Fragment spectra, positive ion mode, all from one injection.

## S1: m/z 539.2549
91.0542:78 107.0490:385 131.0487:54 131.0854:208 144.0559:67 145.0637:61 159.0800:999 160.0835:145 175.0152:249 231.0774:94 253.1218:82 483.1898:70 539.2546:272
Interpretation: By mass alone: 131.0854 C10H11+, 91.0542 C7H7+. Retention time: 960 s.

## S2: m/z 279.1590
81.0696:74[C6H9+] 83.0858:41[C6H11+] 95.0861:81[C7H11+] 97.1008:56[C7H13+] 109.1007:51[C8H13+] 149.0230:999[C8H5O3+] 150.0264:74 245.2261:57 263.2378:120
Interpretation: Likely formula C16H22O4 ([M+H]+, ion C16H23O4+). Class: Benzene and substituted derivatives. Estimated probability 0.98. Retention time: 817 s.
Chance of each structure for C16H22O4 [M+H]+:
  0.30 Dibutyl phthalate, CCCCOC(=O)c1ccccc1C(=O)OCCCC
  0.08 Diisobutyl phthalate, CC(C)COC(=O)c1ccccc1C(=O)OCC(C)C
  0.62 something else

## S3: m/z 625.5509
70.0650:260[C4H8N+] 81.0699:14 83.0856:25 95.0850:16 97.0758:23 97.1014:22 113.0712:25 115.0865:999[C5H11N2O+] 116.0707:245[C5H10NO2+] 116.0873:78 121.1010:19 133.0974:89[C5H13N2O2+] 141.0668:27 159.0765:34 237.2210:44[C16H29O+] 333.2934:30 351.3005:45[C21H39N2O2+] 352.2861:99[C21H38NO3+] 353.2893:27 369.3112:32 371.3280:17 625.5504:462[C37H73N2O5+ (precursor)]
Interpretation: [M+H]+ of C37H72N2O5; a weak lead is CCCCCCCCCCCCCCCC(=O)OC(CCCCCCCCCCCCC)CC(=O)NC(CCCN)C(=O)O or something close to it. Class: Carboxylic acids and derivatives. Estimated probability 0.52. Retention time: 1349 s.
Chance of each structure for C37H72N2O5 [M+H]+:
  0.42 CCCCCCCCCCCCCCCC(=O)OC(CCCCCCCCCCCCC)CC(=O)NC(CCCN)C(=O)O
  0.04 CCCCCCCCCCCCCCCC(=O)OC(CCCCCCCC)CCCCCCC(=O)NC(CCCN)C(=O)O
  0.54 something else

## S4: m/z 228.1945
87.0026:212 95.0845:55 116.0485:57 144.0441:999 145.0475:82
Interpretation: Best ion formula, uncertain: C13H26NO2+. Some main peaks are unassigned, so the spectrum may be mixed. Retention time: 485 s.

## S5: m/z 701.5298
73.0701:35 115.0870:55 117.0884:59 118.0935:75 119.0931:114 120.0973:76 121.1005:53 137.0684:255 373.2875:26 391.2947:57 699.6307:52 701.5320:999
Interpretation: By mass alone: 121.1005 C9H13+, 115.0870 C5H11N2O+. Retention time: 1311 s.

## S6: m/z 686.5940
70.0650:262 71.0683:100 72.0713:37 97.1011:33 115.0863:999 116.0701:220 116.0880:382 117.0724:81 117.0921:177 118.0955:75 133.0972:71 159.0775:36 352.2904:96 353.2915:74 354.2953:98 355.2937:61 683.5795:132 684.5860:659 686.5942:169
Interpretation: By mass alone: 116.0701 C5H10NO2+, 115.0863 C5H11N2O+, 70.0650 C4H8N+. Possible markers: 70.0650 (proline immonium). Retention time: 1354 s.

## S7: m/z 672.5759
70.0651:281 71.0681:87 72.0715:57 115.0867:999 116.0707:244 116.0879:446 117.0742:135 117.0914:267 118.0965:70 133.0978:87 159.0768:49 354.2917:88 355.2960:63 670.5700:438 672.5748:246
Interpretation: By mass alone: 117.0914 C6H13O2+, 116.0707 C5H10NO2+, 115.0867 C5H11N2O+, 70.0651 C4H8N+. Possible markers: 70.0651 (proline immonium). Retention time: 1267 s.

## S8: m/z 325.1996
83.0486:51[C5H7O+] 111.0440:197[C6H7O2+] 115.0381:63[C5H7O3+] 125.0587:60[C7H9O2+] 135.0439:45[C8H7O2+] 153.0540:305[C8H9O3+] 163.1109:57[C11H15O+] 181.0492:53[C9H9O4+] 181.1217:76[C11H17O2+] 191.1061:219[C12H15O2+] 209.1169:999[C12H17O3+] 210.1205:131 237.1120:608[C13H17O4+ (C5H12O lost)] 238.1146:73 269.1384:323[C14H21O5+ (C4H8 lost)] 293.1743:132[C17H25O4+ (CH4O lost)] 325.2000:182[C18H29O5+ (precursor)]
Interpretation: Likely formula C18H28O5 ([M+H]+, ion C18H29O5+). Estimated probability 0.82. Retention time: 648 s.

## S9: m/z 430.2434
81.0699:107[C6H9+] 84.0807:94[C5H10N+ tetrahydropyridinium (piperidine type)] 99.0440:211[C5H7O2+] 102.0914:196[C5H12NO+] 115.0390:395[C5H7O3+] 123.1169:352[C9H15+] 159.0654:686[C7H11O4+] 216.1229:999[C10H18NO4+] 217.1258:63 242.1391:51[C12H20NO4+] 430.2432:813[C21H36NO8+ (precursor)]
Interpretation: Likely COC(=O)CCC(=O)OCCN1C(C)(C)CC(OC(=O)CCC(=O)OC)CC1(C)C (C21H35NO8, [M+H]+). Class: Carboxylic acids and derivatives. Estimated probability 0.78. Retention time: 311 s.
Chance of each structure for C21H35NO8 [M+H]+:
  0.78 COC(=O)CCC(=O)OCCN1C(C)(C)CC(OC(=O)CCC(=O)OC)CC1(C)C
  0.22 something else

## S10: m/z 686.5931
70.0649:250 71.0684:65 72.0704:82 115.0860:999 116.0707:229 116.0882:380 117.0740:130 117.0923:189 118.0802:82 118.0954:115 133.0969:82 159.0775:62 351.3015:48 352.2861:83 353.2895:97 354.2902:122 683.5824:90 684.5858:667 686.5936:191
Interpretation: By mass alone: 133.0969 C5H13N2O2+, 116.0707 C5H10NO2+, 115.0860 C5H11N2O+, 70.0649 C4H8N+. Possible markers: 70.0649 (proline immonium). Retention time: 1318 s.

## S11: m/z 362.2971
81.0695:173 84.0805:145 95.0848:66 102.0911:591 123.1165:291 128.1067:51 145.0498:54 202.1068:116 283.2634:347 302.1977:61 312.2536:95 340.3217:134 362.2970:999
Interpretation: By mass alone: 123.1165 C9H15+, 95.0848 C7H11+, 84.0805 C5H10N+, 81.0695 C6H9+. Possible markers: 84.0805 (lysine or pipecolate immonium). Retention time: 792 s.

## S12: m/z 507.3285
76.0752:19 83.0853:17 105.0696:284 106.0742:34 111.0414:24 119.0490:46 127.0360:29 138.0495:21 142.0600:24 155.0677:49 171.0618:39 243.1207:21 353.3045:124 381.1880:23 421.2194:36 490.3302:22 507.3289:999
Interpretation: Formula candidates: C27H48NaO7+ 0.21. By mass alone: 142.0600 C5H8N3O2+, 105.0696 C8H9+, 83.0853 C6H11+, 76.0752 C3H10NO+. Retention time: 770 s.

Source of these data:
Organism or sample type: Burkholderia cenocepacia
Mass spectrometer: impact II
Strain: K56-2
Medium: M9 minimal medium
Extract: ethyl acetate
Genotype: wild type
Method: positive mode, impact II
Title: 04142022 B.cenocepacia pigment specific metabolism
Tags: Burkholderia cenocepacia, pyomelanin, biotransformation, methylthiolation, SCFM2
